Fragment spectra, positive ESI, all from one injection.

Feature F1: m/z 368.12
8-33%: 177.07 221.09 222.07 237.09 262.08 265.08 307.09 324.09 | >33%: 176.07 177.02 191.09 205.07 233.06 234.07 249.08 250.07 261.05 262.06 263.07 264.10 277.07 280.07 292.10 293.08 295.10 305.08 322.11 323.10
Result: Ion formula probably C20H18NO6+. RT = 2.8 min

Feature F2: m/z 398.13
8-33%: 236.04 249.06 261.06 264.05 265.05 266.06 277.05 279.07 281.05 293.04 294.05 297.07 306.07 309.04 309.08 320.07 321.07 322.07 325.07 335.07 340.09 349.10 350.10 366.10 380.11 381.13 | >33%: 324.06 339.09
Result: Probably not a sample metabolite as such: iron adduct ion, FeC14H30O9+. RT = 2.6 min

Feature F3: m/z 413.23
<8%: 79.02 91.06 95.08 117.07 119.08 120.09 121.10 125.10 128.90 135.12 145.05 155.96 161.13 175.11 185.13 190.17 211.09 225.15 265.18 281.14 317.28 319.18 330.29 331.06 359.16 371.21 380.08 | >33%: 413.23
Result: Ion formula probably C23H34NaO5+. This scan alone may not settle the call. RT = 4.1 min

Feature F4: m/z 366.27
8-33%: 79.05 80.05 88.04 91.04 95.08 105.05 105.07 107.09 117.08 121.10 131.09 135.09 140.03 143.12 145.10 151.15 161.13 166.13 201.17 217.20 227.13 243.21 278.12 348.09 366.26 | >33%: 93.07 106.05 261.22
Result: Likely the lipid FA 18:3 amide of serine (C21H35NO4, [M+H]+). RT = 3.5 min

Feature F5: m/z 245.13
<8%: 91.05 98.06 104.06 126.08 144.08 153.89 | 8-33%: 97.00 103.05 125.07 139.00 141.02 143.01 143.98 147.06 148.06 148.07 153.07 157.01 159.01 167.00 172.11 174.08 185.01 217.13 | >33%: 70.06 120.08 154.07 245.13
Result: [M+H]+ of C14H16N2O2; a weak lead is cyclo(L-Phe-D-Pro), O=C1NC(Cc2ccccc2)C(=O)N2CCCC12 or something close to it. Likely class: Carboxylic acids and derivatives. RT = 2.2 min.
Chance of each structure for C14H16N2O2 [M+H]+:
- 58% cyclo(L-Phe-D-Pro), O=C1NC(Cc2ccccc2)C(=O)N2CCCC12
- 42% none of these

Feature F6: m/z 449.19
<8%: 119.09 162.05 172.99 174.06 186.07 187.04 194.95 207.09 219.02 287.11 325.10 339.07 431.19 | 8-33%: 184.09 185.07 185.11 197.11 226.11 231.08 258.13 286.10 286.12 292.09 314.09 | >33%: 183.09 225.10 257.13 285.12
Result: Tentatively Tryptoquivaline P, COC(=O)C(CC1(O)c2ccccc2N2C(=O)C(C)(C)NC21)n1cnc2ccccc2c1=O (C24H24N4O5, [M+H]+). RT = 3.0 min.
Chance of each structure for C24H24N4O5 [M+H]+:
- 65% Tryptoquivaline P, COC(=O)C(CC1(O)c2ccccc2N2C(=O)C(C)(C)NC21)n1cnc2ccccc2c1=O
- 35% none of these

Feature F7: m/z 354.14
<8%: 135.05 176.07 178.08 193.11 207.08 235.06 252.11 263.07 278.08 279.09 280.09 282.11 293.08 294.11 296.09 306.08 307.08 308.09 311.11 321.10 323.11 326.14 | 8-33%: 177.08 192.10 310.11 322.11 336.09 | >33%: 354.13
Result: Ion formula probably C20H20NO5+. RT = 2.2 min

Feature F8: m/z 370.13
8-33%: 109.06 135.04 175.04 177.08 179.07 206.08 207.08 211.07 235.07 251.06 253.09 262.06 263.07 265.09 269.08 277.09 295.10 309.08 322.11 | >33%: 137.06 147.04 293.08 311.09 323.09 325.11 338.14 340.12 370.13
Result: Ion formula probably C20H20NO6+. RT = 2.3 min

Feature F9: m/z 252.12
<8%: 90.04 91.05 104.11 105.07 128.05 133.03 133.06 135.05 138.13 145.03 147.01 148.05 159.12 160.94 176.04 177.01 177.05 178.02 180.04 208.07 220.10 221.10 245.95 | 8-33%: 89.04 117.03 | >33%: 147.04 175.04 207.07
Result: Ion formula probably C13H18NO4+. RT = 2.2 min

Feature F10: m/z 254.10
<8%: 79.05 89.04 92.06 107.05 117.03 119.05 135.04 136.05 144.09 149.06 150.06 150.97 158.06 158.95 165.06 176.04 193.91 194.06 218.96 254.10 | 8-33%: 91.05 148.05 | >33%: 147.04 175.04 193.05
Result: Ion formula probably C12H16NO5+. RT = 2.0 min

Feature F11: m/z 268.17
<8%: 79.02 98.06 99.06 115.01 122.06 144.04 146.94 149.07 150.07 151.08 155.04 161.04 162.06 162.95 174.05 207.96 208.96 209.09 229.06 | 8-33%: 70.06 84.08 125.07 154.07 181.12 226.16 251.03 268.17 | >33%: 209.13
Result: Ion formula probably C13H22N3O3+. RT = 1.9 min

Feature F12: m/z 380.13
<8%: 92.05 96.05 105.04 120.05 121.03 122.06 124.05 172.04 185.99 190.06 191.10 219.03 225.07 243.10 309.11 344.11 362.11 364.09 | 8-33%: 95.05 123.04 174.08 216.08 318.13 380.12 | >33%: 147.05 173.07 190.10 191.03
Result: Ion formula probably C20H18N3O5+. RT = 2.4 min

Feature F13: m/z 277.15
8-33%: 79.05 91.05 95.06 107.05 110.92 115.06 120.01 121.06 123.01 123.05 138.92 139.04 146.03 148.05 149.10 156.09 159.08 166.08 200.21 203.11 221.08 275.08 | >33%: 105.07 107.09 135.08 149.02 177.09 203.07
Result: Ion formula probably C16H21O4+. RT = 3.8 min

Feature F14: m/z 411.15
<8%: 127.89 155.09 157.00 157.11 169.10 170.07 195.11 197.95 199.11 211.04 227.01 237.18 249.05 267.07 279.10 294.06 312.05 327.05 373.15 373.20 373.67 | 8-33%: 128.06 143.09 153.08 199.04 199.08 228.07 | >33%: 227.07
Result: Ion formula probably C21H24NaO7+. Likely class: Coumarins and derivatives. RT = 3.9 min

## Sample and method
MS platform: Maxis II HD Bruker q-TOF
Study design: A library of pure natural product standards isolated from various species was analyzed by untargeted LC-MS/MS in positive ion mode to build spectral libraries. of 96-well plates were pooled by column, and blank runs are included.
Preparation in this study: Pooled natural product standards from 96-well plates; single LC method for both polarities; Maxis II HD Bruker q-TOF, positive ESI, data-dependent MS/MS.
Run type: standard
Title: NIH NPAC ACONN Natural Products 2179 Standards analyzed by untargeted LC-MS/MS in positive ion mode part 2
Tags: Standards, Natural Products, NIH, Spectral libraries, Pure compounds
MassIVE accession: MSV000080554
